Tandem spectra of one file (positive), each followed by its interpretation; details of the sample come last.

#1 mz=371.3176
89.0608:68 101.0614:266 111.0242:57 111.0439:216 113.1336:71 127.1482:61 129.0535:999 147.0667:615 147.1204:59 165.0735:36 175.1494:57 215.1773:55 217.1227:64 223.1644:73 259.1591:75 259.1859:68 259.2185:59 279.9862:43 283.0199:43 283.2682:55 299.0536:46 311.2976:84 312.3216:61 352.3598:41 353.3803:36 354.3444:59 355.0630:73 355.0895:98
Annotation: Composition C22H43O4+; not identified further. This scan alone may not settle the call. Retention time: 8.4 min.

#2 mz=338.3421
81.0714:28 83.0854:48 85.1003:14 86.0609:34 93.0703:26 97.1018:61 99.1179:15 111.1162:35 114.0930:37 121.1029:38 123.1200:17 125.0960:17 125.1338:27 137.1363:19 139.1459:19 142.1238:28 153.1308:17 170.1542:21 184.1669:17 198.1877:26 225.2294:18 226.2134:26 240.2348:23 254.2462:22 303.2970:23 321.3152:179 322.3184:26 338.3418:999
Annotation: Likely the lipid FA 22:1 amide (C22H43NO, [M+H]+). Retention time: 8.4 min.

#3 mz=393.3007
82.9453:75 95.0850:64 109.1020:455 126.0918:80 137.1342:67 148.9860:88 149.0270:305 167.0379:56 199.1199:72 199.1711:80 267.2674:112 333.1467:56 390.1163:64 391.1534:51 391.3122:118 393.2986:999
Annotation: Ion formula probably C24H41O4+. This scan alone may not settle the call. Retention time: 8.4 min.

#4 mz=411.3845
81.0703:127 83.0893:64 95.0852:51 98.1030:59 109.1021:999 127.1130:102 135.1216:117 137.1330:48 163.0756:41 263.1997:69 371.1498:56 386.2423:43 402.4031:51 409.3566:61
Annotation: Composition C26H51O3+; not identified further. This scan alone may not settle the call. Retention time: 8.4 min.

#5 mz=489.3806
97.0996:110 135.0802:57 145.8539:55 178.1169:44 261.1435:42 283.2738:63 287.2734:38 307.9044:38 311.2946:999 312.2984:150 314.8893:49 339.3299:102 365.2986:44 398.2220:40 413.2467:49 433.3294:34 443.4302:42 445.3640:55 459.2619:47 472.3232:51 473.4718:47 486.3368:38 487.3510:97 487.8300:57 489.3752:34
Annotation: Ion formula probably C27H53O7+. This scan alone may not settle the call. Retention time: 8.5 min.

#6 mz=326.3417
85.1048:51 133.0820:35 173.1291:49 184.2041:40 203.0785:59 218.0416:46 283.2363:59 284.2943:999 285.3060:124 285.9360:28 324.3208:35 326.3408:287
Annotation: Composition C21H44NO+; not identified further. This scan alone may not settle the call. Retention time: 8.5 min.
Possible structures for C21H43NO [M+H]+ (probability): 0.07 N-propan-2-yloctadecanamide, CCCCCCCCCCCCCCCCCC(=O)NC(C)C; 0.06 16-methyl-N-propan-2-ylheptadecanamide, CC(C)CCCCCCCCCCCCCCC(=O)NC(C)C; 0.87 something else

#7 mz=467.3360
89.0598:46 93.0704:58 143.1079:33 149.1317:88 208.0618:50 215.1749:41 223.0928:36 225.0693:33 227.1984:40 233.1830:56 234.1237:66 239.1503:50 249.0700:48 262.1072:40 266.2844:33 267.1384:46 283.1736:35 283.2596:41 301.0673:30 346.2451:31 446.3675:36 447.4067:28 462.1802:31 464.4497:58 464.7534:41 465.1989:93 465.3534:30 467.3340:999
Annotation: Ion formula probably C25H48NaO6+. This ion alone may not settle the call. Retention time: 8.5 min.

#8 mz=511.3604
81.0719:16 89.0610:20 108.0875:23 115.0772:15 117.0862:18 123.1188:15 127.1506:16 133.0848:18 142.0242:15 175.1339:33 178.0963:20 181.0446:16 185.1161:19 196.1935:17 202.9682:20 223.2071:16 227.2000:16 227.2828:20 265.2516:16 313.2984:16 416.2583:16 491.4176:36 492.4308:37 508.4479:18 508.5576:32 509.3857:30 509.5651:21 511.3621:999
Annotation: Ion formula probably C27H52NaO7+. This ion alone may not settle the call. Retention time: 8.5 min.

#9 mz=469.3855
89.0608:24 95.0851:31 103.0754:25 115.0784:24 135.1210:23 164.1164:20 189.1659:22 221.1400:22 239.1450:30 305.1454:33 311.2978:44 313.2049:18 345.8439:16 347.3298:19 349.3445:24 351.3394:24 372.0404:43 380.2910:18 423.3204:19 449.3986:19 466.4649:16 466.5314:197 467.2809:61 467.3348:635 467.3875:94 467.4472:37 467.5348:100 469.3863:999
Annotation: Ion formula probably C26H54NaO5+. This ion alone may not settle the call. Retention time: 8.5 min.

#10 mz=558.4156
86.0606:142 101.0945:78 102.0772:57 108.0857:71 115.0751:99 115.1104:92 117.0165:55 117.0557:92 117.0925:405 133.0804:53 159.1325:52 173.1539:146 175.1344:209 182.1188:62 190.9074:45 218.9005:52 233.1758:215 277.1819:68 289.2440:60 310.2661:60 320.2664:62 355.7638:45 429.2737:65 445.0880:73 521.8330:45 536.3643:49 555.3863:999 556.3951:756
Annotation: Low-mass fragments fit 173.1539 C10H21O2+, 86.0606 C4H8NO+. Retention time: 8.5 min.

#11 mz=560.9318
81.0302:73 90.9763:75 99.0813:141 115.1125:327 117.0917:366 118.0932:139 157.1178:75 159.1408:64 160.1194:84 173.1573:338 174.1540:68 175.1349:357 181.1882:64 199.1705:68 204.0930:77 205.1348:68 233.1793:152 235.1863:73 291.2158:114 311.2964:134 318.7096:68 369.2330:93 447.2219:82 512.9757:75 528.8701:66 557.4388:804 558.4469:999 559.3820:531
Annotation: Low-mass fragments fit 117.0917 C6H13O2+, 115.1125 C7H15O+. Retention time: 8.5 min.

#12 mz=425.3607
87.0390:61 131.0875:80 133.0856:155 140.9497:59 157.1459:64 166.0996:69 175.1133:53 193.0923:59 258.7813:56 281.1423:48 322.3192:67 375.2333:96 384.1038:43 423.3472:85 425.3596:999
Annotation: Ion formula probably C26H49O4+. This scan alone may not settle the call. Retention time: 8.6 min.

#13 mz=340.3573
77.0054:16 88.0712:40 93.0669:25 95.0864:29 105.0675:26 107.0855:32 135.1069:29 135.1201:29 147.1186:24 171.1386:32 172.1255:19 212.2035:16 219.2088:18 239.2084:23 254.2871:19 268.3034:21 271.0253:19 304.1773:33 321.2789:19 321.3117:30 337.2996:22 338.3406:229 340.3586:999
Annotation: Ion formula probably C22H46NO+. Retention time: 8.6 min.

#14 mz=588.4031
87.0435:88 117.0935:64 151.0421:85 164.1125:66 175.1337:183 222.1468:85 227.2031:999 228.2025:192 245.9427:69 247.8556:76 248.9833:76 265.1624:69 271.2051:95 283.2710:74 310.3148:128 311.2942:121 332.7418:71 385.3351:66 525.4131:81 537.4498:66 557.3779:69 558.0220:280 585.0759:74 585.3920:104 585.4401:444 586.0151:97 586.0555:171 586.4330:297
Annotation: Low-mass fragments fit 87.0435 C4H7O2+. Retention time: 8.6 min.

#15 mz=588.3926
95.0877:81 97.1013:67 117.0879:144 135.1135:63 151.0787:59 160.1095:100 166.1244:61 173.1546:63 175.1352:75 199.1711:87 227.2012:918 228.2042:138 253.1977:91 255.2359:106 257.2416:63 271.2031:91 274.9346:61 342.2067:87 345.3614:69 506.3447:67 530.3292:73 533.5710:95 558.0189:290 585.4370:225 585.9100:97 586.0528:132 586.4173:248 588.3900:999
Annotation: Ion formula probably C34H54NO7+. This scan alone may not settle the call. Retention time: 8.6 min.

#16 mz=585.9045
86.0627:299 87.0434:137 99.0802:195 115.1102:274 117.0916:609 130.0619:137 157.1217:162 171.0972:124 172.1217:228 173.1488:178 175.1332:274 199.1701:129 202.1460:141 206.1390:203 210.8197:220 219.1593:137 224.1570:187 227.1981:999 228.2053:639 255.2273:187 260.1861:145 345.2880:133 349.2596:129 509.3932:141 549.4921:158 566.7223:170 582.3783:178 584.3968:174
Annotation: Low-mass fragments fit 117.0916 C6H13O2+, 87.0434 C4H7O2+. Retention time: 8.6 min.

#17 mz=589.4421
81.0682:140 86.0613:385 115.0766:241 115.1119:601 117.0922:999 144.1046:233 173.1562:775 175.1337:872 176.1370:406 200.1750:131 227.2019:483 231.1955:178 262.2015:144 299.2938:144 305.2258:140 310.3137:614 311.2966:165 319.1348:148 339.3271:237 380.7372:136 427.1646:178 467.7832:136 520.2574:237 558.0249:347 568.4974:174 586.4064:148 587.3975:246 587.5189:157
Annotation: Ion formula probably C36H61O6+. This scan alone may not settle the call. Retention time: 8.7 min.

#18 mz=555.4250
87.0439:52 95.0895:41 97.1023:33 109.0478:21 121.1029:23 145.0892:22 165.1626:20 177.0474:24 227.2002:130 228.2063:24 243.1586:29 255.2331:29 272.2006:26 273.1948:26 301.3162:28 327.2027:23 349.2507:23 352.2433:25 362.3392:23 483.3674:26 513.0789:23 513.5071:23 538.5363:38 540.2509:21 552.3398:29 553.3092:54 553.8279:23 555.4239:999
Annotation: Ion formula probably C30H60NaO7+. This scan alone may not settle the call. Retention time: 8.7 min.

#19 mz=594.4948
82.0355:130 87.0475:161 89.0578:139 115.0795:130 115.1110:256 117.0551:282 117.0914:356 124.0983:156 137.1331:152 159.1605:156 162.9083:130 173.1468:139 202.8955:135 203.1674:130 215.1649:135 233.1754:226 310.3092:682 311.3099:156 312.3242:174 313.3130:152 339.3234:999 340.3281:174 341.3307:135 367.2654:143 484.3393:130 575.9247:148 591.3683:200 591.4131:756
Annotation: Ion formula probably C32H68NO8+. This scan alone may not settle the call. Retention time: 8.7 min.

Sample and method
Sample origin: Homo sapiens
Acquired on: maXis impact HD
Method: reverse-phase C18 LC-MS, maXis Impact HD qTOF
Material: stool (fecal swab)
Extract: 90% ethanol-water
Dataset: American Gut Phase 1 - Metabolomics
